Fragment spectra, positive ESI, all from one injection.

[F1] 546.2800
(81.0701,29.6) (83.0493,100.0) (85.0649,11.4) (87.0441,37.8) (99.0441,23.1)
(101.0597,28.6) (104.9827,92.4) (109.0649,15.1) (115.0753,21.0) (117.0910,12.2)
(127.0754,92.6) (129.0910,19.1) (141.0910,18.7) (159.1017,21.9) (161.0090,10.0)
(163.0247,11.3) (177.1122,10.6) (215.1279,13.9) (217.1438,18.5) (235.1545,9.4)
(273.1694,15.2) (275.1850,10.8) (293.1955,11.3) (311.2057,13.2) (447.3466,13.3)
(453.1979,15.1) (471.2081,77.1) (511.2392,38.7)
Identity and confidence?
Low-mass fragments fit 159.1017 C8H15O3+, 141.0910 C8H13O2+, 129.0910 C7H13O2+, 127.0754 C7H11O2+, 117.0910 C6H13O2+, 115.0753 C6H11O2+, 109.0649 C7H9O+, 101.0597 C5H9O2+, 99.0441 C5H7O2+, 87.0441 C4H7O2+, 85.0649 C5H9O+, 83.0493 C5H7O+, 81.0701 C6H9+. No formula scored well. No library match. Retention time: 9.4 min.

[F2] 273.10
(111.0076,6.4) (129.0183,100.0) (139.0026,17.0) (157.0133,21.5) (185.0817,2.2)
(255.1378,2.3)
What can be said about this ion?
Low-mass fragments fit 111.0076 C5H3O3+. No formula scored well. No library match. Retention time: 9.6 min.

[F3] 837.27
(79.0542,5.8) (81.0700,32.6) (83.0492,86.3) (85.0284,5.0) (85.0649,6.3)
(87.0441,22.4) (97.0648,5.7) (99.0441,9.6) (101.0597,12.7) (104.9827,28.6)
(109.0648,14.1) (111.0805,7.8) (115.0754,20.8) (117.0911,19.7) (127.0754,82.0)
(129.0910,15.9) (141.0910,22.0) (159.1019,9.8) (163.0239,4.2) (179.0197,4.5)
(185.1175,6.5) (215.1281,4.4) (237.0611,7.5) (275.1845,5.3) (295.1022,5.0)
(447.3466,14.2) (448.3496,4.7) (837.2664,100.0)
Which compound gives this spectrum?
Low-mass fragments fit 159.1019 C8H15O3+, 141.0910 C8H13O2+, 129.0910 C7H13O2+, 127.0754 C7H11O2+, 117.0911 C6H13O2+, 115.0754 C6H11O2+, 111.0805 C7H11O+, 109.0648 C7H9O+, 101.0597 C5H9O2+, 99.0441 C5H7O2+, 97.0648 C6H9O+, 87.0441 C4H7O2+, 85.0649 C5H9O+, 85.0284 C4H5O2+, 83.0492 C5H7O+, 81.0700 C6H9+, 79.0542 C6H7+. No formula scored well. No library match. Retention time: 9.6 min.

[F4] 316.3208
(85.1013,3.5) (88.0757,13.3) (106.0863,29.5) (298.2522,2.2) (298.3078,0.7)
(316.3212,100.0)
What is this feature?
Low-mass fragments fit 106.0863 C4H12NO2+, 88.0757 C4H10NO+, 85.1013 C6H13+. No formula scored well. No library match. Retention time: 9.7 min.

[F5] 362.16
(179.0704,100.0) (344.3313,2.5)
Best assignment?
No formula scored well. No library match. Retention time: 9.7 min.

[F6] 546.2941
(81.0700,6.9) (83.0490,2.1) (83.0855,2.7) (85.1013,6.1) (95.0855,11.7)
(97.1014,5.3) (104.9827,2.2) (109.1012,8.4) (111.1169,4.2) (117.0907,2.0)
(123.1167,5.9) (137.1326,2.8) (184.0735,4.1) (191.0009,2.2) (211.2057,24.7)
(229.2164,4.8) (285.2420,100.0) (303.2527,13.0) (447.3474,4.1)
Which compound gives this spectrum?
Low-mass fragments fit 123.1167 C9H15+, 109.1012 C8H13+, 97.1014 C7H13+, 95.0855 C7H11+, 85.1013 C6H13+, 81.0700 C6H9+. No formula scored well. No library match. Retention time: 9.8 min.

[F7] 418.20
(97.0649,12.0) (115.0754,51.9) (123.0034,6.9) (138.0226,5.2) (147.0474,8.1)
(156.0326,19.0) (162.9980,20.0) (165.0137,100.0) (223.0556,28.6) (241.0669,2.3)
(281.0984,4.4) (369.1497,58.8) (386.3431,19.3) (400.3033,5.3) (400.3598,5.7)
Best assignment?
Low-mass fragments fit 115.0754 C6H11O2+, 97.0649 C6H9O+. No formula scored well. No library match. Retention time: 9.9 min.

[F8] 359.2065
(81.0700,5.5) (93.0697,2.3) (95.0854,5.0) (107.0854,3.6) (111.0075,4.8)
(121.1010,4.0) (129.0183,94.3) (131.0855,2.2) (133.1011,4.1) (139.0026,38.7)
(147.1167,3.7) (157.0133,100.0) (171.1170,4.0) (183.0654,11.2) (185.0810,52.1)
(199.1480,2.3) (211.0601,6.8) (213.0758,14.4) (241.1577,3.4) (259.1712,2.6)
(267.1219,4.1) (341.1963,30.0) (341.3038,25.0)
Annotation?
Low-mass fragments fit 157.0133 C6H5O5+, 129.0183 C5H5O4+, 95.0854 C7H11+, 81.0700 C6H9+. No formula scored well. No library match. Retention time: 10.0 min.

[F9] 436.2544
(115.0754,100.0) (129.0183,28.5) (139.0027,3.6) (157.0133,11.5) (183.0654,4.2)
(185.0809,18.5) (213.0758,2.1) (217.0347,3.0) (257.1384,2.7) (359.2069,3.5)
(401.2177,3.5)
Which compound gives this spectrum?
Low-mass fragments fit 157.0133 C6H5O5+, 129.0183 C5H5O4+, 115.0754 C6H11O2+. No formula scored well. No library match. Retention time: 10.0 min.

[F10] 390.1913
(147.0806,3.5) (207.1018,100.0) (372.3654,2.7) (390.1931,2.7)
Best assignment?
No formula scored well. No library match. Retention time: 10.1 min.

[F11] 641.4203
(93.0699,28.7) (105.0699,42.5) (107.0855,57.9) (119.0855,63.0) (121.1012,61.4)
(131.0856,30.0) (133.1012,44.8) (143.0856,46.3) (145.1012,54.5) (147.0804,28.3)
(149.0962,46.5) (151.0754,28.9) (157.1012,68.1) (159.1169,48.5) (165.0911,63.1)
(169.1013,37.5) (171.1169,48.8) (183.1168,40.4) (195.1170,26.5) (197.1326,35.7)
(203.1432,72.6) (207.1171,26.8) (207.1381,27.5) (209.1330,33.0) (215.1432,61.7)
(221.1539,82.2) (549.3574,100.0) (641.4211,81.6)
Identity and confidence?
Low-mass fragments fit 171.1169 C13H15+, 169.1013 C13H13+, 159.1169 C12H15+, 157.1012 C12H13+, 149.0962 C10H13O+, 145.1012 C11H13+, 143.0856 C11H11+, 133.1012 C10H13+, 131.0856 C10H11+, 121.1012 C9H13+, 119.0855 C9H11+, 107.0855 C8H11+, 105.0699 C8H9+, 93.0699 C7H9+. No formula scored well. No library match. Retention time: 10.1 min.

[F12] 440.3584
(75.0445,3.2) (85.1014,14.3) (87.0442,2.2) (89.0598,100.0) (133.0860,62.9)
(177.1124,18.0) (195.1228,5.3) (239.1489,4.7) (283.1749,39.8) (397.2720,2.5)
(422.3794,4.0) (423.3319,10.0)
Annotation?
Low-mass fragments fit 133.0860 C6H13O3+, 89.0598 C4H9O2+, 85.1014 C6H13+. No formula scored well. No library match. Retention time: 10.3 min.

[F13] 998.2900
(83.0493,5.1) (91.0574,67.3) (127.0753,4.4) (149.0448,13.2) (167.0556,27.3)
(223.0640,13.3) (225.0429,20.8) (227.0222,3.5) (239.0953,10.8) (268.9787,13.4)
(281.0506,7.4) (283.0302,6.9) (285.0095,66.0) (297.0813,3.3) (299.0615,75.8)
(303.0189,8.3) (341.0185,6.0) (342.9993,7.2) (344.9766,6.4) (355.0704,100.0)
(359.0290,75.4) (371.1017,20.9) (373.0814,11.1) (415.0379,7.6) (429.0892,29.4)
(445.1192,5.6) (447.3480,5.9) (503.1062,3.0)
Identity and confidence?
Reads as siloxane background ion. Estimated probability 0.95. Retention time: 10.3 min.

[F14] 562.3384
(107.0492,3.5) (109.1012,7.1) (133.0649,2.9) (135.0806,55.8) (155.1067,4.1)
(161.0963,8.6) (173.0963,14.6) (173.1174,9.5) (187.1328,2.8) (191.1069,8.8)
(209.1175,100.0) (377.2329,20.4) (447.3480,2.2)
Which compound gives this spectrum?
Low-mass fragments fit 173.1174 C9H17O3+, 135.0806 C9H11O+, 109.1012 C8H13+. No formula scored well. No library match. Retention time: 10.4 min.

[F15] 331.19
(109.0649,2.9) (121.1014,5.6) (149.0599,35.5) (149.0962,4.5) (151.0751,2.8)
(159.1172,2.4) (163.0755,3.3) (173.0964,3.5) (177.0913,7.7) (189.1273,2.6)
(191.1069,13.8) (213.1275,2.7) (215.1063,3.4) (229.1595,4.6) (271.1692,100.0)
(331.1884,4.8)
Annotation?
Low-mass fragments fit 121.1014 C9H13+. No formula scored well. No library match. Retention time: 10.4 min.

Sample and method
Source given for the study: environmental samples
Mass spectrometer: Q Exactive
Preparation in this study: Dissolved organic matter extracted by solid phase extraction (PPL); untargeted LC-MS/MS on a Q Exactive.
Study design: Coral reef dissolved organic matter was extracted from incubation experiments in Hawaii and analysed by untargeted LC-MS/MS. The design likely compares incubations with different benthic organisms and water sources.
Setting: coral reef incubation experiment
Material: coral reef dissolved organic matter (PPL extract)
Extract: solid phase extraction PPL
Title: Coral reef DOM - REACTOME Hawaii 2017
